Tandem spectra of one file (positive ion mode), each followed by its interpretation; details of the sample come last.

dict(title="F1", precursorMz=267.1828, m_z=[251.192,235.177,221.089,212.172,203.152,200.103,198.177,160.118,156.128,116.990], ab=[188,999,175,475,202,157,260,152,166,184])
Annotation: Unassigned. RT = 4.0 min

dict(title="F2", precursorMz=512.2667, m_z=[512.270,510.314,494.259,476.246,466.253,448.245,387.249,369.240,351.236,126.022], ab=[999,220,632,426,199,252,244,199,298,433], ion=["C26H42NO7S+ (precursor)","","C26H40NO6S+","C26H38NO5S+","","","","C24H33O3+","","C2H8NO3S+"])
Annotation: C26H42NO7S+; most likely C26H41NO7S as [M+H]+. No structure assigned. RT = 3.9 min

dict(title="F3", precursorMz=530.2778, m_z=[530.274,514.268,513.269,512.268,512.209,388.258,387.253,323.243,147.117,126.022], ab=[130,70,263,999,89,192,767,66,54,249], ion=["C26H44NO8S+ (precursor)","","","C26H42NO7S+","","","C24H35O4+","C16H35O6+","C11H15+","C2H8NO3S+"])
Annotation: Best ion formula, uncertain: C26H44NO8S+. This ion alone may not settle the call. RT = 3.9 min

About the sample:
Organism or sample type: Mus musculus
MS platform: maXis
Preparation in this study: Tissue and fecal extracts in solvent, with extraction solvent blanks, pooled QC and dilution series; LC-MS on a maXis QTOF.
Material: cecum
Treatment: Streptococcus with PIC
Project: CalTech murine model autism study
Keywords: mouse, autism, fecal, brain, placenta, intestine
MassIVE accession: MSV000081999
